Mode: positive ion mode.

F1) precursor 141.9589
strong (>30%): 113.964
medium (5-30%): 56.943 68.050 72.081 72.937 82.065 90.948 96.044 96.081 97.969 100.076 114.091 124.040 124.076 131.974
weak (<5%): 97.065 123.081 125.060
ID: Probably not a sample metabolite as such: iron adduct ion, FeC3H4NO2+. Elutes at 47 s.

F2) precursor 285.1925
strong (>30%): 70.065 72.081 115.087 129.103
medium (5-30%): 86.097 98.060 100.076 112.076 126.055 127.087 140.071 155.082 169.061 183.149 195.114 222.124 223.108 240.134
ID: C13H25N4O3+; most likely C13H24N4O3 as [M+H]+. No structure assigned. A better scan would help confirm this. Elutes at 46 s.
Peaks:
- m/z 240.134 C11H18N3O3+
- m/z 222.124 C11H16N3O2+
- m/z 195.114 C10H15N2O2+
- m/z 183.149 C10H19N2O+
- m/z 169.061 C7H9N2O3+
- m/z 155.082 C7H11N2O2+
- m/z 140.071 C7H10NO2+
- m/z 129.103 C6H13N2O+
- m/z 127.087 C6H11N2O+
- m/z 126.055 C6H8NO2+
- m/z 115.087 C5H11N2O+
- m/z 112.076 C6H10NO+
- m/z 100.076 C5H10NO+
- m/z 98.060 C5H8NO+
- m/z 86.097 C5H12N+
- m/z 72.081 C4H10N+
- m/z 70.065 C4H8N+

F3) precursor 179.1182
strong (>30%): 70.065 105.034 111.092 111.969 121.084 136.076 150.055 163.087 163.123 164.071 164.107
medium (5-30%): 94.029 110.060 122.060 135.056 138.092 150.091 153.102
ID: Best ion formula, uncertain: C10H15N2O+. Elutes at 43 s.
Peaks:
- m/z 163.087 C9H11N2O+
- m/z 153.102 C8H13N2O+
- m/z 150.091 C9H12NO+
- m/z 138.092 C8H12NO+
- m/z 136.076 C8H10NO+
- m/z 135.056 C7H7N2O+
- m/z 122.060 C7H8NO+
- m/z 111.092 C6H11N2+
- m/z 110.060 C6H8NO+
- m/z 105.034 C7H5O+
- m/z 94.029 C5H4NO+
- m/z 70.065 C4H8N+

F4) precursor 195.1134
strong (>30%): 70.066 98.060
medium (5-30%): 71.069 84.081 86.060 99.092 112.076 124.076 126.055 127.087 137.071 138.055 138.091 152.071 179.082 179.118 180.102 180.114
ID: Best ion formula, uncertain: C10H15N2O2+. Elutes at 52 s.
Peaks:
- m/z 179.082 C9H11N2O2+
- m/z 152.071 C8H10NO2+
- m/z 138.091 C8H12NO+
- m/z 138.055 C7H8NO2+
- m/z 137.071 C7H9N2O+
- m/z 127.087 C6H11N2O+
- m/z 126.055 C6H8NO2+
- m/z 124.076 C7H10NO+
- m/z 112.076 C6H10NO+
- m/z 99.092 C5H11N2+
- m/z 98.060 C5H8NO+
- m/z 86.060 C4H8NO+
- m/z 84.081 C5H10N+
- m/z 70.066 C4H8N+

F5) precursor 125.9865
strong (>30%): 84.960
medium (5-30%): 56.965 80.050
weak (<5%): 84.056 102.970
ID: Probably not a sample metabolite as such: calcium adduct ion, CaC3H4NO2+. Elutes at 44 s.

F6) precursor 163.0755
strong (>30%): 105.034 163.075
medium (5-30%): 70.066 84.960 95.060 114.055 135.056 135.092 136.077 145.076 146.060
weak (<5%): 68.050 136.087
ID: By mass alone: 95.060 C5H7N2+, 70.066 C4H8N+. No formula scored well. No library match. Elutes at 47 s.

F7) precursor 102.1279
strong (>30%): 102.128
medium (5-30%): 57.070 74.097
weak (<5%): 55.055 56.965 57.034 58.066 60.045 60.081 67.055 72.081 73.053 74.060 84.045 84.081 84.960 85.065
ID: [M+H]+ of C6H15N; best candidate, uncertain: Triethylamine, CCN(CC)CC. Likely class: Organonitrogen compounds. Elutes at 47 s.
Candidates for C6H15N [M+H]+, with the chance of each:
- Triethylamine, CCN(CC)CC, p=0.68
- N,N-dimethylbutylamine, CCCCN(C)C, p=0.03
- not listed, p=0.29
Peaks:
- m/z 102.128 C6H16N+ (precursor)
- m/z 74.097 C4H12N+
- m/z 72.081 C4H10N+
- m/z 60.081 C3H10N+
- m/z 58.066 C3H8N+
- m/z 57.070 C4H9+
- m/z 55.055 C4H7+

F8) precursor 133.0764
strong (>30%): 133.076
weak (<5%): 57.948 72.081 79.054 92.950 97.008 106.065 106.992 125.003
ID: Best ion formula, uncertain: C8H9N2+. A better scan would help confirm this. Elutes at 46 s.

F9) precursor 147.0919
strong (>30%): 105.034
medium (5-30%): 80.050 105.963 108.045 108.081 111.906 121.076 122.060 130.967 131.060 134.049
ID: Best ion formula, uncertain: C9H11N2+. Some main peaks are unassigned, so the spectrum may be mixed. Elutes at 51 s.

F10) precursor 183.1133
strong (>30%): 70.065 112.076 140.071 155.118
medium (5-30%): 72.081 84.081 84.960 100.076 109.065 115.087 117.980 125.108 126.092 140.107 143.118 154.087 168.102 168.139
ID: Best ion formula, uncertain: C9H15N2O2+. Elutes at 44 s.
Peaks:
- m/z 155.118 C8H15N2O+
- m/z 154.087 C8H12NO2+
- m/z 140.107 C8H14NO+
- m/z 140.071 C7H10NO2+
- m/z 126.092 C7H12NO+
- m/z 125.108 C7H13N2+
- m/z 115.087 C5H11N2O+
- m/z 112.076 C6H10NO+
- m/z 109.065 C7H9O+
- m/z 100.076 C5H10NO+
- m/z 84.081 C5H10N+
- m/z 72.081 C4H10N+
- m/z 70.065 C4H8N+

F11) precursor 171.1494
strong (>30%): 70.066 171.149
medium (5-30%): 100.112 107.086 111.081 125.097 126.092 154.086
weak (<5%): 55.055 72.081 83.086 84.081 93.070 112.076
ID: C9H19N2O+; most likely C9H18N2O as [M+H]+. No structure assigned. Likely class: Carboxylic acids and derivatives. Elutes at 48 s.
Peaks:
- m/z 171.149 C9H19N2O+ (precursor)
- m/z 126.092 C7H12NO+
- m/z 125.097 C8H13O+
- m/z 111.081 C7H11O+
- m/z 107.086 C8H11+
- m/z 100.112 C6H14N+
- m/z 93.070 C7H9+
- m/z 70.066 C4H8N+
- m/z 55.055 C4H7+

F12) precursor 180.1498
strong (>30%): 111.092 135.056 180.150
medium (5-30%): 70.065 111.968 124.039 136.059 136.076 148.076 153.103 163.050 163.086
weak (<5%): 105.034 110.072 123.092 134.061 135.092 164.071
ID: Best ion formula, uncertain: C10H18N3+. Elutes at 40 s.

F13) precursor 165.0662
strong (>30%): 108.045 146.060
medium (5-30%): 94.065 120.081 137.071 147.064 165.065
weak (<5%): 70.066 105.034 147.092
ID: C8H9N2O2+; most likely C8H8N2O2 as [M+H]+. No structure assigned. Elutes at 54 s.
Peaks:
- m/z 165.065 C8H9N2O2+ (precursor)
- m/z 137.071 C7H9N2O+
- m/z 108.045 C6H6NO+
- m/z 94.065 C6H8N+

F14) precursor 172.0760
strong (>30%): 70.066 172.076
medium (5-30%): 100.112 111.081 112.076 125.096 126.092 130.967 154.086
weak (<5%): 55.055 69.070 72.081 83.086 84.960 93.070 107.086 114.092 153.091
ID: Best ion formula, uncertain: C11H10NO+. This ion alone may not settle the call. Elutes at 47 s.

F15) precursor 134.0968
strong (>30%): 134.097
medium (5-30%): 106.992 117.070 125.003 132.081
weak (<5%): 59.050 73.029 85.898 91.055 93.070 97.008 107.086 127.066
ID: Best ion formula, uncertain: C9H12N+. A better scan would help confirm this. Elutes at 50 s.

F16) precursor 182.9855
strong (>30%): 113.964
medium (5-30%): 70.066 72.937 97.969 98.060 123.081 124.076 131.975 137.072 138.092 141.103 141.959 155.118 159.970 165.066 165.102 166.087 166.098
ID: Probably not a sample metabolite as such: iron adduct ion, FeC5H7N2O2+. Elutes at 49 s.

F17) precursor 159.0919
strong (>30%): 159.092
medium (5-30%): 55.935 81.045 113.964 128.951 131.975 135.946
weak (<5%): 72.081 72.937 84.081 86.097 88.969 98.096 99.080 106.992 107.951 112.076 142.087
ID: C10H11N2+; most likely C10H10N2 as [M+H]+. No structure assigned. Elutes at 48 s.

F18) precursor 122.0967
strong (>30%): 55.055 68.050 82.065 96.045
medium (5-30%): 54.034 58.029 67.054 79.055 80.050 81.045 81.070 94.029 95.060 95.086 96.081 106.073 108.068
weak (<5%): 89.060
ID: Ion formula C8H12N+; adduct and structure open. A better scan would help confirm this. Elutes at 47 s.
Peaks:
- m/z 96.081 C6H10N+
- m/z 95.086 C7H11+
- m/z 82.065 C5H8N+
- m/z 81.070 C6H9+
- m/z 80.050 C5H6N+
- m/z 79.055 C6H7+
- m/z 68.050 C4H6N+
- m/z 67.054 C5H7+
- m/z 55.055 C4H7+
- m/z 54.034 C3H4N+

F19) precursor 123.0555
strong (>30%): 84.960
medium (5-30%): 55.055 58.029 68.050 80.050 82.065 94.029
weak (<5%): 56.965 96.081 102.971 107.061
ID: Best ion formula, uncertain: C6H7N2O+. Some main peaks are unassigned, so the spectrum may be mixed. Elutes at 46 s.

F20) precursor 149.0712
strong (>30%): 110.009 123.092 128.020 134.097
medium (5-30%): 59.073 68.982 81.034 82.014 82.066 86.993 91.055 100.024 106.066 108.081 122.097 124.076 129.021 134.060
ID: Ion formula C8H9N2O+; adduct and structure open. A better scan would help confirm this. Some main peaks are unassigned, so the spectrum may be mixed. Elutes at 54 s.

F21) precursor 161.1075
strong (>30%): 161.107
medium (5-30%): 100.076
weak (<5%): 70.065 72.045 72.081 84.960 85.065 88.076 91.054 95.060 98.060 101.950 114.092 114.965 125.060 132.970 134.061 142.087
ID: Ion formula C10H13N2+; adduct and structure open. A better scan would help confirm this. Elutes at 42 s.

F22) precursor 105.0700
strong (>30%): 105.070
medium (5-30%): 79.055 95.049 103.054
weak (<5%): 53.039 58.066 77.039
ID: Ion formula C8H9+; adduct and structure open. Elutes at 42 s.

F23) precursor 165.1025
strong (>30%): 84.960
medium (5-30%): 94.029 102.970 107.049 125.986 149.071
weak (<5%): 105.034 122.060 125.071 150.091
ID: Best ion formula, uncertain: C9H13N2O+. Some main peaks are unassigned, so the spectrum may be mixed. Elutes at 49 s.

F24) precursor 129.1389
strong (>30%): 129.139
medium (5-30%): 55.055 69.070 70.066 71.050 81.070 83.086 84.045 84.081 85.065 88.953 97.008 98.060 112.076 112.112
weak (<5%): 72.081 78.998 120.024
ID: C7H17N2+; most likely C7H16N2 as [M+H]+. No structure assigned. Elutes at 54 s.
Peaks:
- m/z 129.139 C7H17N2+ (precursor)
- m/z 112.112 C7H14N+
- m/z 84.081 C5H10N+
- m/z 83.086 C6H11+
- m/z 72.081 C4H10N+
- m/z 70.066 C4H8N+
- m/z 69.070 C5H9+
- m/z 55.055 C4H7+

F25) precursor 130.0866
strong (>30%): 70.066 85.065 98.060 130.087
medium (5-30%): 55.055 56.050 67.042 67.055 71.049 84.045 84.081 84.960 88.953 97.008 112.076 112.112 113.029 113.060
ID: C6H12NO2+; most likely C6H11NO2 as [M+H]+. No structure assigned. Elutes at 46 s.
Peaks:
- m/z 130.087 C6H12NO2+ (precursor)
- m/z 113.060 C6H9O2+
- m/z 112.076 C6H10NO+
- m/z 98.060 C5H8NO+
- m/z 85.065 C5H9O+
- m/z 84.081 C5H10N+
- m/z 84.045 C4H6NO+
- m/z 71.049 C4H7O+
- m/z 70.066 C4H8N+
- m/z 67.055 C5H7+
- m/z 56.050 C3H6N+
- m/z 55.055 C4H7+

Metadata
Sample origin: Homo sapiens
Acquired on: Q Exactive
Study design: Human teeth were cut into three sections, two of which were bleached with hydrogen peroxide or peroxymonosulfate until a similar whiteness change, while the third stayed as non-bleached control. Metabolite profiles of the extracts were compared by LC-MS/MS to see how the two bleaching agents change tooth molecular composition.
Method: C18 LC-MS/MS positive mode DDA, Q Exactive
Material: tooth crown (enamel and dentin)
Treatment: hydrogen peroxide bleaching
Dataset: phase 3 300 human teeth samples
Repository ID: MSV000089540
